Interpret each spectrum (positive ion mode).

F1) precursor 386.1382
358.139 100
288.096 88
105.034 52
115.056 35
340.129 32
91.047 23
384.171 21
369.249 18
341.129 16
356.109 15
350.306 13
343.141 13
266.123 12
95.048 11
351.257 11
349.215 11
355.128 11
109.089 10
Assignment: Precursor loses CO to 358.139, CH2O2 to 340.129. Tentative formulas, best first: C16H24N3O6S+ (66% of fragment height). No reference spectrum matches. Retention 17.2 min.

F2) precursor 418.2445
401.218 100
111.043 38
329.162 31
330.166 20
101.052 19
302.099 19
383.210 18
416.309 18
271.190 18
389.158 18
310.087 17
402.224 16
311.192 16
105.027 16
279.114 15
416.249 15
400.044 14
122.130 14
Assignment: Precursor loses NH3 to 401.218. Formula: undetermined. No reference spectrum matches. Retention 19.0 min.

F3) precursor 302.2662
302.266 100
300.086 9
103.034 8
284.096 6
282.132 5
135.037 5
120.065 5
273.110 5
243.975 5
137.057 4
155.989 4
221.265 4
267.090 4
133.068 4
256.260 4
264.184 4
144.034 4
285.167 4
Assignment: Precursor loses CH2O2 to 256.260. Formula: undetermined. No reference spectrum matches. Retention 17.4 min.

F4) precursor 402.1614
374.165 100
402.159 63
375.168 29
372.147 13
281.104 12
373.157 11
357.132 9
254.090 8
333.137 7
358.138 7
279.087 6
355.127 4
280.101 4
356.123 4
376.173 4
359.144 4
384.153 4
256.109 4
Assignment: Best ion formula, uncertain: C24H21FN3O2+. Estimated probability 0.60. Retention 18.5 min.
Peaks:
254.090 C14H12N3O2+
279.087 C20H11N2+
372.147 C23H19FN3O+ (CH2O lost)
374.165 C23H21FN3O+ (CO lost)
402.159 C24H21FN3O2+ precursor

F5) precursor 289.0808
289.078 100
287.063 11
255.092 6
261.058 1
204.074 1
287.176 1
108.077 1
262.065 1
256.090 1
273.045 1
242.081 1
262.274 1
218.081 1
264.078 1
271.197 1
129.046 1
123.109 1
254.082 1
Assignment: Precursor loses H2S to 255.092. Formula: undetermined. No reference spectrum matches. Retention 18.9 min.

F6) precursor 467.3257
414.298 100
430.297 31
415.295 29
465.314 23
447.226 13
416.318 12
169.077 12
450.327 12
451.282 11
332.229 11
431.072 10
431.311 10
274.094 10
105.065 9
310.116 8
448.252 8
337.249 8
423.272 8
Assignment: Tentative formulas, best first: C29H43N2O3+ (67% of fragment height). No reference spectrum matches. Retention 17.4 min.

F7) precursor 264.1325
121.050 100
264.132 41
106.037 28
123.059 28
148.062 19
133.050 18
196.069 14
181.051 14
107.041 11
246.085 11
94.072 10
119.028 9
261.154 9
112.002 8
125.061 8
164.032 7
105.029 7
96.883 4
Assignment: Precursor loses C5H8 to 196.069. Small ions: 112.002 C4H2NO3+. Formula: undetermined. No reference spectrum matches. Retention 17.1 min.

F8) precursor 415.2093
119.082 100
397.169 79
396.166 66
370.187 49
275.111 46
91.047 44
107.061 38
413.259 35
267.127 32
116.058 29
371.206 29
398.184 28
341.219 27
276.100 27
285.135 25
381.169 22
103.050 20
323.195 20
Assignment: Precursor loses CH3NO to 370.187. Tentative formulas, best first: C20H35N2O3S2+ (74% of fragment height). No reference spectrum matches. Retention 18.4 min.

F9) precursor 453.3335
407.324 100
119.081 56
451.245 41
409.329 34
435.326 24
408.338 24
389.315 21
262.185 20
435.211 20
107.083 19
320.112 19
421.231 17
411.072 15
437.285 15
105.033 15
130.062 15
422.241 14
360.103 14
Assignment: Precursor loses CH2O2 to 407.324, CH2O2 + H2O to 389.315. Formula: undetermined. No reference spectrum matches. Retention 17.8 min.

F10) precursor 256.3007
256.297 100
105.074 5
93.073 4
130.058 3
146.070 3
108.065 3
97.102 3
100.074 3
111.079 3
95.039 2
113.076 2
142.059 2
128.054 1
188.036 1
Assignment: Formula: undetermined. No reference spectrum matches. Retention 19.0 min.

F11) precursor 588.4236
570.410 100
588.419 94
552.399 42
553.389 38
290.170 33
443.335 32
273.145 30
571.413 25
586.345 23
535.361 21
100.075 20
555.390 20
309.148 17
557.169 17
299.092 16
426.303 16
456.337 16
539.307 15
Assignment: Precursor loses H2O to 570.410, 2 H2O to 552.399. Tentative formulas, best first: C28H63NO9P+ (83% of fragment height); C30H58N3O8+ (83% of fragment height). Assuming C28H63NO9P+: fragments: 570.410 C28H61NO8P+, 553.389 C28H58O8P+, 552.399 C28H59NO7P+, 456.337 C22H51NO6P+, 443.335 C25H47O6+, 100.075 C5H10NO+. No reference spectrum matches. Retention 17.1 min.

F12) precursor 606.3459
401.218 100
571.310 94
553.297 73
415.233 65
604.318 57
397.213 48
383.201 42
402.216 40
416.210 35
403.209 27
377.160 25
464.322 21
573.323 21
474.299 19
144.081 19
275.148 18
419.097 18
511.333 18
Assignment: Precursor loses H2O + NH3 to 571.310, C5H8O4 to 474.299. Formula: undetermined. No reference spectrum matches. Retention 17.8 min.

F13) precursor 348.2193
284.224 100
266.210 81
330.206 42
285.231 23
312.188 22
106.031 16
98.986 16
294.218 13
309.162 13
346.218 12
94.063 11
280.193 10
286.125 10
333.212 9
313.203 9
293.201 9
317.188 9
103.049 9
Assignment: Precursor loses H2O to 330.206. Formula: undetermined. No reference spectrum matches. Retention 18.9 min.

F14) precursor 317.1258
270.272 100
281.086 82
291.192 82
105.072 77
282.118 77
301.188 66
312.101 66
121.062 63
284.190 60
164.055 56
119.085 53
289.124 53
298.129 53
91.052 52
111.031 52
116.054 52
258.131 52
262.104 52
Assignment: Formula: undetermined. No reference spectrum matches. Retention 18.2 min.

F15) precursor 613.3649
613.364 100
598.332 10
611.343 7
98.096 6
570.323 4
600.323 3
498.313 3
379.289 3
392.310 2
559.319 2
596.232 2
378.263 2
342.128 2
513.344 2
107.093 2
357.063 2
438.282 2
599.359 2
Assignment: Small ions: 98.096 C6H12N+. Formula: undetermined. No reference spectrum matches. Retention 18.1 min.

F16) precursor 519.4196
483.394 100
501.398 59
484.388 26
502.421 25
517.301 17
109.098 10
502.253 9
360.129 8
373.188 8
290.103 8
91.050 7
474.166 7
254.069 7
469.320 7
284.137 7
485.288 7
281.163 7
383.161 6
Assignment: C31H55N2O4+; most likely C31H54N2O4 as [M+H]+. No structure assigned. Likely class: Steroids and steroid derivatives. A better scan would help confirm this. Estimated probability 0.88. Retention 17.8 min.
Peaks:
91.050 C2H7N2O2+
281.163 C18H21N2O+
483.394 C31H51N2O2+ (2 H2O lost)
501.398 C31H53N2O3+ (H2O lost)
Chance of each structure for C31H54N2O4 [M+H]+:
CC(=O)NCCCCCNC(=O)CCC(C)C1CCC2C3CCC4CC(O)CCC4(C)C3CC(O)C12C (in silico) (0.13)
not listed (0.87)

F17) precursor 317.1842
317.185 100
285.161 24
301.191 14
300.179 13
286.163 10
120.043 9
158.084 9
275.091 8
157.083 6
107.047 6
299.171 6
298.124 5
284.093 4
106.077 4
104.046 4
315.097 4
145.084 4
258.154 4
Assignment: Precursor loses H2O to 299.171. Tentative formulas, best first: C18H25N2O3+ (63% of fragment height). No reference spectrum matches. Retention 17.4 min.

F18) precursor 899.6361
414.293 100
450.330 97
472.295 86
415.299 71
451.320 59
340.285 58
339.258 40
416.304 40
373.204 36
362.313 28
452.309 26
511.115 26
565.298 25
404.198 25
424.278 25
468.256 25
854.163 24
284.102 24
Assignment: Ion formula C52H87N2O10+; adduct and structure open. A better scan would help confirm this. Estimated probability 0.98. Retention 17.4 min.
Peaks:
340.285 C20H38NO3+
373.204 C15H33O10+
404.198 C29H26NO+
450.330 C30H44NO2+
472.295 C35H38N+
565.298 C30H45O10+
Chance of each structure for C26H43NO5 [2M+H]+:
glycodeoxycholic acid, CC(CCC(=O)NCC(=O)O)C1CCC2C3CCC4CC(O)CCC4(C)C3CC(O)C12C (0.30)
Glycoursodeoxycholic acid, CC(CCC(=O)NCC(=O)O)C1CCC2C3C(O)CC4CC(O)CCC4(C)C3CCC12C (0.08)
Glycohyodeoxycholic acid, CC(CCC(=O)NCC(=O)O)C1CCC2C3CC(O)C4CC(O)CCC4(C)C3CCC12C (0.03)
not listed (0.59)

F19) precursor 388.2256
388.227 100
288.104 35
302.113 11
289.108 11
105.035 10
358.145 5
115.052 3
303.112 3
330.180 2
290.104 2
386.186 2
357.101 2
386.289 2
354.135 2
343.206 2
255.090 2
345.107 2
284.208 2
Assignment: Tentative formulas, best first: C26H30NO2+ (44% of fragment height). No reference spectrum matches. Retention 17.2 min.

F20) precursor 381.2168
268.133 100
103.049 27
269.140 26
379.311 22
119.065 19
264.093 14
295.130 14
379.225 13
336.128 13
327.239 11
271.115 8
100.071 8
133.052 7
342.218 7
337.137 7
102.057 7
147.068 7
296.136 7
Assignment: [M+H]+ of C23H28N2O3, probably O=C(C(Cc1ccccc1)N1C(=O)C2C3CCC(C3)C2C1=O)N1CCCCC1. Estimated probability 0.71. Retention 18.3 min.
Peaks:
103.049 C3H7N2O2+
268.133 C17H18NO2+ (piece *C(Cc1ccccc1)N1C(=O)C2C3CCC(C3)C2C1=O)
295.130 C19H19O3+ (C4H10N2 lost)
Chance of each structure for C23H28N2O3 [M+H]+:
O=C(C(Cc1ccccc1)N1C(=O)C2C3CCC(C3)C2C1=O)N1CCCCC1 (0.71)
not listed (0.29)

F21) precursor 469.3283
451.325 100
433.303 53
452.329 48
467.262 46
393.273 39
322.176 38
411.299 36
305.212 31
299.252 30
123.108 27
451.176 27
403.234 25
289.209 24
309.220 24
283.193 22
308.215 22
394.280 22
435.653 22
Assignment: Best ion formula, uncertain: C30H45O4+. The call may need more than this one scan. Some main peaks are unassigned, so the spectrum may be mixed. Retention 18.3 min.

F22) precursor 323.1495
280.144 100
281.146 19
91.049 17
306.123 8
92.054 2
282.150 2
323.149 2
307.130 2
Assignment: Precursor loses HNCO to 280.144. Tentative formulas, best first: C18H19N4O2+ (72% of fragment height). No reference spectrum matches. Retention 17.6 min.

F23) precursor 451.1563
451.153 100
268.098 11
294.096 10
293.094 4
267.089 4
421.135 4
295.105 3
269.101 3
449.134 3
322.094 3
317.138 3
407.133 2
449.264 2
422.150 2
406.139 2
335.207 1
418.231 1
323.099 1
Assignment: Formula: undetermined. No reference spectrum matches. Retention 18.5 min.

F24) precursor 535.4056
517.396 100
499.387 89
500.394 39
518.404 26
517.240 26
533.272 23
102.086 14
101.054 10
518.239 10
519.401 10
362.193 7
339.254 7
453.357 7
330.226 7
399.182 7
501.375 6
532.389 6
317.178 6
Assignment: C31H55N2O5+; most likely C31H54N2O5 as [M+H]+. No structure assigned. Likely class: Steroids and steroid derivatives. Estimated probability 0.84. Retention 17.5 min.
Peaks:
330.226 C17H32NO5+
339.254 C20H35O4+
453.357 C27H49O5+ (C4H6N2 lost)
499.387 C31H51N2O3+ (2 H2O lost)
517.396 C31H53N2O4+ (H2O lost)
Chance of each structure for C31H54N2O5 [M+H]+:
CC(=O)N(O)CCCCCNC(=O)CCC(C)C1CCC2C3C(O)CC4CC(O)CCC4(C)C3CCC12C (in silico) (0.06)
CC(=O)N(O)CCCCCNC(=O)CCC(C)C1CCC2C3CCC4CC(O)CCC4(C)C3CC(O)C12C (in silico) (0.05)
not listed (0.89)

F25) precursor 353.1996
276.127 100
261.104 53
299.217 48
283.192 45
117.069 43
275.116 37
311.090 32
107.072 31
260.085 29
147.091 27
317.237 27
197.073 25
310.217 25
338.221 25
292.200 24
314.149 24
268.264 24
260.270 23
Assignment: Formula: undetermined. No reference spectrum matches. Retention 18.9 min.

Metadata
Organism or sample type: Bacteria (unidentified marine isolate)
Acquired on: micrOTOF-Q II
Study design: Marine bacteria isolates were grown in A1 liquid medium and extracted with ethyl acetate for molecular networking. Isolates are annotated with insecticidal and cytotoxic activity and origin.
Material: bacterial culture extract
Medium: A1 liquid medium
Insecticidal activity class: C
Method: C18 reverse phase, ESI positive, micrOTOF-Q II
Extract: ethyl acetate
Study: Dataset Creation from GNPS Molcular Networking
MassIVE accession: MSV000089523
